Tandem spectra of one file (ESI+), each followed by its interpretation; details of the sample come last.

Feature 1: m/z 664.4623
89.0593|49 (C4H9O2+),121.0682|31,133.0827|78,147.0766|18,165.0909|33 (C10H13O2+),177.1167|36,233.1873|70,234.1923|28,277.2138|61 (C18H29O2+),278.2164|19,647.4372|174 (C34H63O11+ (loss of NH3)),648.4388|99,649.4330|20,664.4620|999 (C34H66NO11+ (precursor))
-> [M+NH4]+ of C34H62O11; best candidate, uncertain: Oxtoxynol-10, CC(C)(C)CC(C)(C)c1ccc(OCCOCCOCCOCCOCCOCCOCCOCCOCCOCCO)cc1. Likely class: Benzene and substituted derivatives. Estimated probability 0.58. Observed at 582 s.
Possible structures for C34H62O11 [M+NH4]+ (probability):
  Oxtoxynol-10, CC(C)(C)CC(C)(C)c1ccc(OCCOCCOCCOCCOCCOCCOCCOCCOCCOCCO)cc1 (0.58)
  CCCCCCCCc1ccc(OCCOCCOCCOCCOCCOCCOCCOCCOCCOCCO)cc1 (0.10)
  CCCCCC(C)(C)c1ccc(OCCOCCOCCOCCOCCOCCOCCOCCOCCOCCO)cc1 (0.04)
  other (0.28)

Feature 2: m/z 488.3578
89.0586|153,121.0640|162 (C8H9O+),133.0835|152,177.1118|186,209.1174|75 (C12H17O3+),233.1915|194,234.1880|128,277.2180|188,359.2054|362 (C18H31O7+ (piece *c1ccc(OCCOCCOCCOCCOCCOCCO)cc1)),360.2089|78,471.3299|972 (C26H47O7+ (loss of NH3)),472.3460|280,473.3399|75,488.3576|999 (C26H50NO7+ (precursor))
-> [M+NH4]+ of C26H46O7, probably CC(C)(C)CC(C)(C)c1ccc(OCCOCCOCCOCCOCCOCCO)cc1. Estimated probability 0.74. Observed at 587 s.
Possible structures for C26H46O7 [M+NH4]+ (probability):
  CC(C)(C)CC(C)(C)c1ccc(OCCOCCOCCOCCOCCOCCO)cc1 (0.74)
  other (0.26)

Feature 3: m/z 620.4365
89.0590|77 (C4H9O2+),121.0664|32,133.0853|74 (C6H13O3+),147.0798|18 (C10H11O+),165.0906|18 (C10H13O2+),175.0984|12,177.1116|30,233.1892|106,277.2143|85 (C18H29O2+),491.2839|40 (C24H43O10+),603.4084|253 (C32H59O10+ (loss of NH3)),604.4120|97,605.4080|13,620.4362|999 (C32H62NO10+ (precursor))
-> [M+NH4]+ of C32H58O10; best candidate, uncertain: Igepal CA, CC(C)(C)CC(C)(C)c1ccc(OCCOCCOCCOCCOCCOCCOCCOCCOCCO)cc1. Likely class: Benzene and substituted derivatives. Estimated probability 0.58. Observed at 584 s.
Possible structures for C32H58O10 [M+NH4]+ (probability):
  Igepal CA, CC(C)(C)CC(C)(C)c1ccc(OCCOCCOCCOCCOCCOCCOCCOCCOCCO)cc1 (0.58)
  CCCCCCCCc1ccc(OCCOCCOCCOCCOCCOCCOCCOCCOCCO)cc1 (0.13)
  other (0.29)

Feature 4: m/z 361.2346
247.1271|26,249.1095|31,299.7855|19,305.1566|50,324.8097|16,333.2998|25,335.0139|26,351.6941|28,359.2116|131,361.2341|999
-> Tentative composition C20H34NaO4+. Another ion of the same compound would help confirm this. Observed at 578 s.

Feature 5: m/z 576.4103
89.0596|74 (C4H9O2+ (piece *CCOCCO)),121.0637|36 (C8H9O+),133.0853|41 (C6H13O3+ (piece *CCOCCOCCO)),165.0890|27 (C10H13O2+),177.1095|44,233.1899|69,277.2162|73 (C18H29O2+ (piece *CCOCCOc1ccc(C(C)(C)CC(C)(C)C)cc1)),278.2200|24,321.2390|29,447.2577|48 (C22H39O9+ (piece *c1ccc(OCCOCCOCCOCCOCCOCCOCCOCCO)cc1)),448.2565|27 (C21H38NO9+),559.3843|323 (C30H55O9+ (loss of NH3)),560.3842|91,576.4100|999 (C30H58NO9+ (precursor))
-> [M+NH4]+ of C30H54O9, probably Anapoe-X-114, CC(C)(C)CC(C)(C)c1ccc(OCCOCCOCCOCCOCCOCCOCCOCCO)cc1. Estimated probability 0.74. Observed at 586 s.
Possible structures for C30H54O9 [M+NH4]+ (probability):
  Anapoe-X-114, CC(C)(C)CC(C)(C)c1ccc(OCCOCCOCCOCCOCCOCCOCCOCCO)cc1 (0.74)
  CCCCCCCCc1ccc(OCCOCCOCCOCCOCCOCCOCCOCCO)cc1 (0.04)
  other (0.22)

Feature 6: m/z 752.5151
89.0596|133 (C4H9O2+),121.0641|55 (C8H9O+),133.0856|48 (C6H13O3+),147.0790|56 (C10H11O+),165.0909|75 (C10H13O2+),177.1089|80,221.1354|43 (C10H21O5+),233.1877|142,277.2169|143 (C18H29O2+),278.2178|52,321.2434|42,735.4911|96 (C38H71O13+ (loss of NH3)),736.4886|61 (C37H70NO13+ (loss of CH4)),752.5145|999 (C38H74NO13+ (precursor))
-> Tentative composition C38H74NO13+. Estimated probability 0.74. Observed at 587 s.
Possible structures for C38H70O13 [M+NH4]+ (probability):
  CCCCCCCCc1ccc(OCCOCCOCCOCCOCCOCCOCCOCCOCCOCCOCCOCCO)cc1 (0.10)
  other (0.90)

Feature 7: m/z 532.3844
89.0592|143,121.0661|63,133.0840|142,147.0786|29,165.0918|76 (C10H13O2+),177.1171|74,233.1886|99,277.2148|85 (C18H29O2+ (piece *CCOCCOc1ccc(C(C)(C)CC(C)(C)C)cc1)),315.1838|27,403.2294|82 (C20H35O8+ (piece *c1ccc(OCCOCCOCCOCCOCCOCCOCCO)cc1)),404.2368|49,515.3588|738 (C28H51O8+ (loss of NH3)),516.3584|158,532.3843|999 (C28H54NO8+ (precursor))
-> [M+NH4]+ of C28H50O8, probably CC(C)(C)CC(C)(C)c1ccc(OCCOCCOCCOCCOCCOCCOCCO)cc1. Likely class: Benzene and substituted derivatives. Estimated probability 0.74. Observed at 586 s.
Possible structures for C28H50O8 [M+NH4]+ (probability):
  CC(C)(C)CC(C)(C)c1ccc(OCCOCCOCCOCCOCCOCCOCCO)cc1 (0.74)
  CCCCCC(C)(C)c1ccc(OCCOCCOCCOCCOCCOCCOCCO)cc1 (0.04)
  other (0.22)

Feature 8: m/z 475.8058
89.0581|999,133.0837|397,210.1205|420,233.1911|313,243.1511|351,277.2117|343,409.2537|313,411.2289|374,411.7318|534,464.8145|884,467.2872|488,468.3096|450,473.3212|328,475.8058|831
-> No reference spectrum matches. Formula: undetermined. Low-mass fragments fit 89.0581 C4H9O2+. Observed at 580 s.

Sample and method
Species: Citrus sinensis
Mass spectrometer: maXis 4G
Extract: ethanol (100%)
Material: leaf
Study: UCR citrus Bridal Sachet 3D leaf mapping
